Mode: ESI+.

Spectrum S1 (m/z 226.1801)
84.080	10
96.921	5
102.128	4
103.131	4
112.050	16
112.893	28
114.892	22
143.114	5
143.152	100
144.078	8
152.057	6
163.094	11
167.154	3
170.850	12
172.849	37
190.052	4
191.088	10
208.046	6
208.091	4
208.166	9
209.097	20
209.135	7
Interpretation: Ion formula probably C13H24NO2+. Much of the strong signal is not assigned to this ion. Eluted at 22 s.

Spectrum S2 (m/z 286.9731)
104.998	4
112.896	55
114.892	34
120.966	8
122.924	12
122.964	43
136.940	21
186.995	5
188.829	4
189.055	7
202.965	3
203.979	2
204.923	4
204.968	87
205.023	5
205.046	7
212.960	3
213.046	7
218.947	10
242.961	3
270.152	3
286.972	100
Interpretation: Reads as inorganic or metal-containing ion. (p = 0.80). Eluted at 23 s.

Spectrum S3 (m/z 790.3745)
387.180	7	C22H27O6+
404.209	4
414.216	99
415.220	100
605.550	3
Interpretation: Ion formula probably C44H56NO12+. Another ion of the same compound would help confirm this. (p = 0.53). Eluted at 36 s.

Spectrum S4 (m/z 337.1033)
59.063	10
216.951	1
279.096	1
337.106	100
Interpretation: Ion formula probably C18H18NaO5+. Another ion of the same compound would help confirm this. Eluted at 44 s.

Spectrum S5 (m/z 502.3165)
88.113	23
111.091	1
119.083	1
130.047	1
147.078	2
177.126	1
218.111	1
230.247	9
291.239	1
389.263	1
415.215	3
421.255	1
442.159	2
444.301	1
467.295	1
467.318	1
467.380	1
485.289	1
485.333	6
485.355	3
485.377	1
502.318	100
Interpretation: Low-mass fragments fit 111.091 C6H11N2+, 88.113 C5H14N+. Eluted at 47 s.

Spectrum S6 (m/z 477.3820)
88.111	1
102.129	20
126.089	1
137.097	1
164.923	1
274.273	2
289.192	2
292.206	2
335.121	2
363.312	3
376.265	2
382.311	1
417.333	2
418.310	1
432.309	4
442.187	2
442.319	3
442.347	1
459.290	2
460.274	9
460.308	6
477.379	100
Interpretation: Low-mass fragments fit 137.097 C9H13O+, 88.111 C5H14N+. Eluted at 62 s.

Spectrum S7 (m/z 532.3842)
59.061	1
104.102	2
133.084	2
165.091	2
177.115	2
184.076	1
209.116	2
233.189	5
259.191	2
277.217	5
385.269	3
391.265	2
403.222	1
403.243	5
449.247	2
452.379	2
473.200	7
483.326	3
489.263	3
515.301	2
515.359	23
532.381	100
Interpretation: Neutral losses: NH3 to 515.359. Low-mass fragments fit 59.061 C2H7N2+. Eluted at 69 s.

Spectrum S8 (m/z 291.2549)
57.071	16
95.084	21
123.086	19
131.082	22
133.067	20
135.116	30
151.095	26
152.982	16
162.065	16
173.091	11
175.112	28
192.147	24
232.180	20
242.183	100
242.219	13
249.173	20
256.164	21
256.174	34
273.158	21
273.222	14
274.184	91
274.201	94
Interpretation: Ion formula probably C16H35O4+. This spectrum alone may not be enough to confirm it. Eluted at 73 s.

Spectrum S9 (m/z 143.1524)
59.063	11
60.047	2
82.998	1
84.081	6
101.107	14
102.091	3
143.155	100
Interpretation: Low-mass fragments fit 101.107 C5H13N2+. Eluted at 78 s.

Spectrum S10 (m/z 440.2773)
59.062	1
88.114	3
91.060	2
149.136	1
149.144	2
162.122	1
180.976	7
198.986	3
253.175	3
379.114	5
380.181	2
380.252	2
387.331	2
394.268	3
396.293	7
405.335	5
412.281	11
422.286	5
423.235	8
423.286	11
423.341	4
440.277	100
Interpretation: Neutral losses: CO to 412.281. Eluted at 87 s.

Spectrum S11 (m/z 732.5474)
89.058	1
133.082	1
177.111	2	C8H17O4+
184.073	1	C9H12O4+•
257.249	1	C16H33O2+
397.318	1
453.297	3
454.303	6
485.297	1
518.314	1	C22H48NO12+
547.315	1
547.338	1
629.167	1
670.196	1
714.429	2
715.524	12	C36H75O13+ (NH3 lost)
730.196	1
732.547	100	precursor
Interpretation: Ion formula probably C36H78NO13+. This spectrum alone may not be enough to confirm it. (p = 0.58). Eluted at 88 s.
Structure candidates for C36H74O13 [M+NH4]+, most likely first: 25% CCCCCCCCCCCCOCCOCCOCCOCCOCCOCCOCCOCCOCCOCCOCCOCCO; 75% none of these

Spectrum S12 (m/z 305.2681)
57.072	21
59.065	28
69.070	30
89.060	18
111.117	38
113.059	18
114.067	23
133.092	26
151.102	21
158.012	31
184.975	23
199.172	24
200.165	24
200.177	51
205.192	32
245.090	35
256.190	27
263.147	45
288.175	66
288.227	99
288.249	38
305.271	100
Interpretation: Low-mass fragments fit 89.060 C4H9O2+, 69.070 C5H9+. Possible markers: 89.060 (polyethylene glycol unit). Eluted at 91 s.

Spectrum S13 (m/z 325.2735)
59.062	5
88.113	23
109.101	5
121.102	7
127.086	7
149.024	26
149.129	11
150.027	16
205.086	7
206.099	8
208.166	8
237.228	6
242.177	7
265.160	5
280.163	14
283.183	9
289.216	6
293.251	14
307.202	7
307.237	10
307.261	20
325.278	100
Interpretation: Neutral losses: H2O to 307.261. Low-mass fragments fit 121.102 C9H13+, 109.101 C8H13+, 88.113 C5H14N+. Eluted at 92 s.

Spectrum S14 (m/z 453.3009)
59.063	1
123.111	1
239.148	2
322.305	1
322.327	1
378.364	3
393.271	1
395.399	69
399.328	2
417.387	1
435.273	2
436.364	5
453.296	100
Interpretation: Ion formula probably C27H42NaO4+. Another ion of the same compound would help confirm this. Eluted at 113 s.

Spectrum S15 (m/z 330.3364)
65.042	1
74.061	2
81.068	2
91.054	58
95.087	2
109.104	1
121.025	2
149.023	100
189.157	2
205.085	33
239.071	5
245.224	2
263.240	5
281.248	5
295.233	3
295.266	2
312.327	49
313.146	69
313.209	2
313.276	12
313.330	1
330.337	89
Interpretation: Ion formula probably C20H44NO2+. Much of the strong signal is not assigned to this ion. Eluted at 132 s.

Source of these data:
Organism or sample type: Mus musculus
Material: macrophages
Genotype: RAGE knockout
Treatment: BSA (control)
Method: QTOF positive mode
Project: Metabolomics Workbench ST000684 - GNPS - Effect of fatty acids on macrophage (wild type versus knockout) lipid levels
Accession: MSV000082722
